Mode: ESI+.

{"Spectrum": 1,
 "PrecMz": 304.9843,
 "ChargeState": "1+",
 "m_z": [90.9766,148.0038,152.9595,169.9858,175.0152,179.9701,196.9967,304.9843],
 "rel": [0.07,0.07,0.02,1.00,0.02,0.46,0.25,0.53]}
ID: Likely inorganic or metal-containing ion. It comes off at 0.3 min.

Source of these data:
Instrument: Q Exactive
Sample: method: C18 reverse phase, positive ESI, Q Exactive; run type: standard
Project: ONR Primary Bile acids
